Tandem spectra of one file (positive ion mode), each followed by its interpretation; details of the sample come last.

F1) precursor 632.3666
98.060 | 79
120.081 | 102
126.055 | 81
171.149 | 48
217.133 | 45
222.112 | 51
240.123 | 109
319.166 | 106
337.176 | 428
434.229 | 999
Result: By mass alone: 126.055 C6H8NO2+, 120.081 C8H10N+, 98.060 C5H8NO+. RT = 3.6 min

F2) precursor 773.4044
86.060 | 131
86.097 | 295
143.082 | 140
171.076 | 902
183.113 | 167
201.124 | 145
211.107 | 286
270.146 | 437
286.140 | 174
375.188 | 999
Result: By mass alone: 171.076 C7H11N2O3+, 143.082 C6H11N2O2+, 86.060 C4H8NO+. RT = 3.3 min

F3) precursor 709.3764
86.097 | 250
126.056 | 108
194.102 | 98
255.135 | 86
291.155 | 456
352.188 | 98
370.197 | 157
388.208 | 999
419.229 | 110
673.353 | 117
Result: By mass alone: 126.056 C6H8NO2+, 86.097 C5H12N+. Possible markers: 86.097 (leucine or isoleucine immonium). RT = 3.5 min

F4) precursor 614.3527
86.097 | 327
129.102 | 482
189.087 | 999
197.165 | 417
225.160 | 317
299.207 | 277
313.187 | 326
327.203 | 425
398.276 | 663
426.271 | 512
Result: Likely formula C27H47N7O9 ([M+H]+, ion C27H48N7O9+). Confidence 0.90. RT = 3.2 min.
Peak assignments: 86.097: C5H12N+ | 129.102: C6H13N2O+ | 189.087: C7H13N2O4+ | 197.165: C11H21N2O+ | 225.160: C12H21N2O2+ | 299.207: C12H25N7O2+•

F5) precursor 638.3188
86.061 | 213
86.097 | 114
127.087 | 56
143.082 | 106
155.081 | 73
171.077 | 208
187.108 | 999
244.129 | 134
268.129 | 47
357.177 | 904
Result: By mass alone: 171.077 C7H11N2O3+, 143.082 C6H11N2O2+, 127.087 C6H11N2O+, 86.097 C5H12N+, 86.061 C4H8NO+. RT = 3.4 min

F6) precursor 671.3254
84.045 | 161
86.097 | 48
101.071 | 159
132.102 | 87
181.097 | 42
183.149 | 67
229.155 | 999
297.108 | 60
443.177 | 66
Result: By mass alone: 132.102 C6H14NO2+, 101.071 C4H9N2O+, 84.045 C4H6NO+. Possible markers: 84.045 (glutamate or glutamine fragment). RT = 3.3 min

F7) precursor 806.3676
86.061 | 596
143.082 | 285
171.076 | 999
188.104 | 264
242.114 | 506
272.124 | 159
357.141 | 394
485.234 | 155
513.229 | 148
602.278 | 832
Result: Likely formula C35H51N9O13 ([M+H]+, ion C35H52N9O13+). Confidence 0.77. RT = 3.2 min.
Peak assignments: 86.061: C4H8NO+ | 143.082: C6H11N2O2+ | 171.076: C7H11N2O3+ | 188.104: C7H14N3O3+ | 242.114: C10H16N3O4+ | 272.124: C11H18N3O5+ | 357.141: C14H21N4O7+ | 602.278: C24H40N7O11+
Chance of each structure for C35H51N9O13 [M+H]+: CC(NC(=O)C(NC(=O)CNC(=O)C(CC(=O)O)NC(=O)C(C)NC(=O)CNC(=O)C1CC(O)CN1C(=O)C(Cc1ccccc1)NC(=O)CN)C(C)C)C(=O)O (in silico): 0.14 | something else: 0.86

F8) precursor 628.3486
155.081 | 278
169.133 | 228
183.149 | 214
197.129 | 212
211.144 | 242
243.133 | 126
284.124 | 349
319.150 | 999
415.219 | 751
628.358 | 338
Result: By mass alone: 169.133 C9H17N2O+. RT = 3.1 min

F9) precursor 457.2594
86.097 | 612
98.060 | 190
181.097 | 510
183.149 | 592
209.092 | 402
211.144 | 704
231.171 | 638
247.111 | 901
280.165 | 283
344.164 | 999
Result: By mass alone: 98.060 C5H8NO+, 86.097 C5H12N+. Possible markers: 86.097 (leucine or isoleucine immonium). RT = 3.1 min

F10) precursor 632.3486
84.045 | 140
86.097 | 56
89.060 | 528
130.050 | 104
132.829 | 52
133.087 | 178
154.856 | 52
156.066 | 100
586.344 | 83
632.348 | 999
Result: Ranked ion formulas (unconfirmed): C27H54NO15+ (61% of fragment height). If C27H54NO15+: assigned ions: 586.344 C26H52NO13+, 156.066 C7H10NO3+, 133.087 C6H13O3+, 130.050 C5H8NO3+, 89.060 C4H9O2+, 86.097 C5H12N+, 84.045 C4H6NO+. Mass differences fit CH2O2 to 586.344. RT = 3.4 min

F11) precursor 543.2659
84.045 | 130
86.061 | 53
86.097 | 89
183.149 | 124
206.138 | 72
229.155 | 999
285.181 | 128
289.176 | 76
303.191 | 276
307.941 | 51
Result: By mass alone: 86.097 C5H12N+, 86.061 C4H8NO+. RT = 3.4 min

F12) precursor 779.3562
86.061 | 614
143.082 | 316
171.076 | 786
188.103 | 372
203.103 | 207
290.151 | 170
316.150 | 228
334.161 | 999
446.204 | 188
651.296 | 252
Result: By mass alone: 171.076 C7H11N2O3+, 143.082 C6H11N2O2+, 86.061 C4H8NO+. RT = 2.9 min

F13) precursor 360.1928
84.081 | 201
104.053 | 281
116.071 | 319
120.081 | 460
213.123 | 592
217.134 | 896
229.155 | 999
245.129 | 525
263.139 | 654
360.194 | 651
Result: [M+H]+ of C19H25N3O4; probably Pro-Phe-Pro, O=C(NC(Cc1ccccc1)C(=O)N1CCCC1C(=O)O)C1CCCN1 or a near isomer. Likely class: Polypeptides. Confidence 0.72. RT = 3.0 min.
Peak assignments: 84.081: C5H10N+ | 116.071: C5H10NO2+ | 120.081: C8H10N+ | 213.123: C10H17N2O3+ | 217.134: C13H17N2O+ | 229.155: C11H21N2O3+ | 245.129: C14H17N2O2+ | 263.139: C14H19N2O3+ (loss of C5H7NO) | 360.194: C19H26N3O4+ precursor
Chance of each structure for C19H25N3O4 [M+H]+: Pro-Phe-Pro, O=C(NC(Cc1ccccc1)C(=O)N1CCCC1C(=O)O)C1CCCN1: 0.72 | Phe-Pro-Pro, NC(Cc1ccccc1)C(=O)N1CCCC1C(=O)N1CCCC1C(=O)O: 0.08 | something else: 0.20

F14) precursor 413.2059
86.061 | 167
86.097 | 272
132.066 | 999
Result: By mass alone: 132.066 C5H10NO3+, 86.097 C5H12N+, 86.061 C4H8NO+. Possible markers: 86.097 (leucine or isoleucine immonium). RT = 3.1 min

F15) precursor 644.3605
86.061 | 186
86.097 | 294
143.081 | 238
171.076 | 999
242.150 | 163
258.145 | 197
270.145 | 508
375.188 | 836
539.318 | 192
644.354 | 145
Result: Likely formula C28H49N7O10 ([M+H]+, ion C28H50N7O10+). Confidence 0.77. RT = 3.3 min.
Peak assignments: 86.061: C4H8NO+ | 86.097: C5H12N+ | 143.081: C6H11N2O2+ | 171.076: C7H11N2O3+ | 242.150: C11H20N3O3+ | 258.145: C11H20N3O4+ | 270.145: C12H20N3O4+ | 375.188: C15H27N4O7+

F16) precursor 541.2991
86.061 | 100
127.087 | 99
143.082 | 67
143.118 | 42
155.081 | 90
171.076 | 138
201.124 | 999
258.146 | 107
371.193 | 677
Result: By mass alone: 143.082 C6H11N2O2+, 127.087 C6H11N2O+, 86.061 C4H8NO+. RT = 3.0 min

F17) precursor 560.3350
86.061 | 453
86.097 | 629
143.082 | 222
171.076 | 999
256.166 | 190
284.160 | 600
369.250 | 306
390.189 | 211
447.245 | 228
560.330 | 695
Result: By mass alone: 171.076 C7H11N2O3+, 143.082 C6H11N2O2+, 86.097 C5H12N+, 86.061 C4H8NO+. Possible markers: 86.097 (leucine or isoleucine immonium). RT = 3.1 min

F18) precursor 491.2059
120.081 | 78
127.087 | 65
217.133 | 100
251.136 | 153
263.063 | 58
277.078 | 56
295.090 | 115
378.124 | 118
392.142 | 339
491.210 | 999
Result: By mass alone: 127.087 C6H11N2O+, 120.081 C8H10N+. Possible markers: 120.081 (phenylalanine immonium). RT = 3.5 min

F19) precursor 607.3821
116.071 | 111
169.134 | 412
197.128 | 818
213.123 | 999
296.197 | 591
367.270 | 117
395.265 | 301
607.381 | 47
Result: Tentatively CC(C)C(NC(=O)C1CCCN1)C(=O)NC(C(=O)NC(C(=O)N1CCCC1C(=O)N1CCCC1C(=O)O)C(C)C)C(C)C or a related isomer (C30H50N6O7, [M+H]+). Likely class: Polypeptides. Confidence 0.64. RT = 3.2 min.
Peak assignments: 116.071: C5H10NO2+ | 169.134: C9H17N2O+ | 197.128: C10H17N2O2+ | 213.123: C10H17N2O3+ | 296.197: C15H26N3O3+ | 395.265: C20H35N4O4+ | 607.381: C30H51N6O7+ precursor
Chance of each structure for C30H50N6O7 [M+H]+: CC(C)C(NC(=O)C1CCCN1)C(=O)NC(C(=O)NC(C(=O)N1CCCC1C(=O)N1CCCC1C(=O)O)C(C)C)C(C)C: 0.64 | CC(C)C(N)C(=O)N1CCCC1C(=O)NC(C(=O)NC(C(=O)N1CCCC1C(=O)N1CCCC1C(=O)O)C(C)C)C(C)C (in silico): 0.04 | something else: 0.32

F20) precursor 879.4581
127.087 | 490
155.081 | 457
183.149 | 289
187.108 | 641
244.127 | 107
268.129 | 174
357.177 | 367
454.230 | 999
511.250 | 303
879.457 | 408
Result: Best ion formula, uncertain: C39H63N10O13+. Confidence 0.68. RT = 3.0 min.
Peak assignments: 127.087: C6H11N2O+ | 155.081: C7H11N2O2+ | 183.149: C10H19N2O+ | 187.108: C8H15N2O3+ | 268.129: C12H18N3O4+ | 511.250: C21H39N2O12+ | 879.457: C39H63N10O13+ precursor

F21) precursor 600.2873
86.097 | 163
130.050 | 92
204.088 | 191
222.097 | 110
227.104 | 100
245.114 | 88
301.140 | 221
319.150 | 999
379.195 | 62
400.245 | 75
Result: By mass alone: 130.050 C5H8NO3+, 86.097 C5H12N+. Possible markers: 86.097 (leucine or isoleucine immonium). RT = 3.4 min

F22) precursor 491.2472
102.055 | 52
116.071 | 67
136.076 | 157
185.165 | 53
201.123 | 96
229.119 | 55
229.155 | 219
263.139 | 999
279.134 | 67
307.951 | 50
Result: By mass alone: 136.076 C8H10NO+, 116.071 C5H10NO2+, 102.055 C4H8NO2+. Possible markers: 136.076 (tyrosine immonium). RT = 3.3 min

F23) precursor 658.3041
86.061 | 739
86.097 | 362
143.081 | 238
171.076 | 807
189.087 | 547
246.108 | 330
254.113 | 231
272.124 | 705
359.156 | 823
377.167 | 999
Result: Best ion formula, uncertain: C27H44N7O12+. This spectrum alone may not be enough to confirm it. Confidence 0.72. RT = 3.1 min.
Peak assignments: 86.061: C4H8NO+ | 86.097: C5H12N+ | 143.081: C6H11N2O2+ | 171.076: C7H11N2O3+ | 189.087: C7H13N2O4+ | 246.108: C7H14N6O4+• | 272.124: C11H18N3O5+

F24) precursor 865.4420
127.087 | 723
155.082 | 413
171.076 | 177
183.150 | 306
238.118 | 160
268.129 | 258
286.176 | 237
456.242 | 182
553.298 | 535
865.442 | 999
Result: Best ion formula, uncertain: C38H61N10O13+. Confidence 0.56. RT = 3.0 min.
Peak assignments: 127.087: C6H11N2O+ | 155.082: C7H11N2O2+ | 171.076: C7H11N2O3+ | 183.150: C10H19N2O+ | 238.118: C9H14N6O2+• | 268.129: C12H18N3O4+ | 286.176: C13H24N3O4+ | 456.242: C15H34N7O9+ | 865.442: C38H61N10O13+ precursor

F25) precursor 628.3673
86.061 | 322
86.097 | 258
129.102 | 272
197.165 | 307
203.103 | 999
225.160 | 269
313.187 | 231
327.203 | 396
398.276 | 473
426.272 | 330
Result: By mass alone: 129.102 C6H13N2O+, 86.097 C5H12N+, 86.061 C4H8NO+. Possible markers: 86.097 (leucine or isoleucine immonium). RT = 3.4 min

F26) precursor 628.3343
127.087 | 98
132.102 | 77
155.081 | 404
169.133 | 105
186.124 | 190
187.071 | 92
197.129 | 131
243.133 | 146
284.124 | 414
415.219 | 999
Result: Ranked ion formulas (unconfirmed): C32H46N5O8+ (87% of fragment height). By mass alone: 169.133 C9H17N2O+, 155.081 C7H11N2O2+, 132.102 C6H14NO2+, 127.087 C6H11N2O+. RT = 3.1 min

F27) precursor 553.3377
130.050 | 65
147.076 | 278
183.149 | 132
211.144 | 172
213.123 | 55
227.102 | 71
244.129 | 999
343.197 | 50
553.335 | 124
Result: By mass alone: 147.076 C5H11N2O3+, 130.050 C5H8NO3+. RT = 3.0 min

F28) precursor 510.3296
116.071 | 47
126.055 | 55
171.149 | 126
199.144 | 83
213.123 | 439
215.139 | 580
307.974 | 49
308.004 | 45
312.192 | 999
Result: Likely formula C25H43N5O6 ([M+H]+, ion C25H44N5O6+). Likely class: Polypeptides. A better scan would help confirm this. Confidence 0.85. RT = 3.1 min.
Peak assignments: 116.071: C5H10NO2+ | 126.055: C6H8NO2+ | 171.149: C9H19N2O+ | 199.144: C10H19N2O2+ | 213.123: C10H17N2O3+ | 215.139: C10H19N2O3+ | 312.192: C15H26N3O4+
Chance of each structure for C25H43N5O6 [M+H]+: CC(C)C(N)C(=O)NC(C(=O)NC(C(=O)N1CCCC1C(=O)N1CCCC1C(=O)O)C(C)C)C(C)C: 0.39 | CC(C)C(N)C(=O)NC(C(=O)N1CCCC1C(=O)NC(C(=O)N1CCCC1C(=O)O)C(C)C)C(C)C: 0.03 | something else: 0.58

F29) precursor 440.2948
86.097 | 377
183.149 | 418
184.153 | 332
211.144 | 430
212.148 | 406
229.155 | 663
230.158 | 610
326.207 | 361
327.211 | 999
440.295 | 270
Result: Likely formula C22H38N4O5 ([M+H]+, ion C22H39N4O5+). Likely class: Polypeptides. The selected precursor is its M+1 isotope peak. Confidence 0.91. RT = 3.4 min

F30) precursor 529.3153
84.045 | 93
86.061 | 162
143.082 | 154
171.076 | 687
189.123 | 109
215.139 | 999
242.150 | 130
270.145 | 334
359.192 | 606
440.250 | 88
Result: By mass alone: 171.076 C7H11N2O3+, 143.082 C6H11N2O2+, 86.061 C4H8NO+, 84.045 C4H6NO+. RT = 2.9 min

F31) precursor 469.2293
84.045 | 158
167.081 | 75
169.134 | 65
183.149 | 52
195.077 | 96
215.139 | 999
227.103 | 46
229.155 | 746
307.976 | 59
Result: By mass alone: 169.134 C9H17N2O+, 167.081 C8H11N2O2+. RT = 3.5 min

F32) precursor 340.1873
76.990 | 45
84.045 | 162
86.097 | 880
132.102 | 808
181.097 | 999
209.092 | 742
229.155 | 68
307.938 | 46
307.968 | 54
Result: Likely formula C16H25N3O5 ([M+H]+, ion C16H26N3O5+). Confidence 0.74. RT = 3.4 min.
Peak assignments: 84.045: C4H6NO+ | 86.097: C5H12N+ | 132.102: C6H14NO2+ | 181.097: C9H13N2O2+ | 209.092: C10H13N2O3+ | 229.155: C11H21N2O3+
Chance of each structure for C16H25N3O5 [M+H]+: CC(C)CC(NC(=O)C1CCCN1C(=O)C1CCC(=O)N1)C(=O)O (in silico): 0.08 | CCC(C)C(NC(=O)C1CCCN1C(=O)C1CCC(=O)N1)C(=O)O (in silico): 0.06 | something else: 0.86

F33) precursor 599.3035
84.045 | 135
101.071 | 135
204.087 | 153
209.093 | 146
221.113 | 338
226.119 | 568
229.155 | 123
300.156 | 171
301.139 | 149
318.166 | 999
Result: By mass alone: 101.071 C4H9N2O+. RT = 3.3 min

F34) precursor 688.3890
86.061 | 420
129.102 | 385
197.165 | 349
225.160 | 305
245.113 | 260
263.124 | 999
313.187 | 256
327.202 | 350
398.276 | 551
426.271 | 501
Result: By mass alone: 129.102 C6H13N2O+, 86.061 C4H8NO+. RT = 3.1 min

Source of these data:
Sample origin: Pseudomonas sp.
Mass spectrometer: Q-Exactive
Sample metadata: strain: SBMP6
Dataset: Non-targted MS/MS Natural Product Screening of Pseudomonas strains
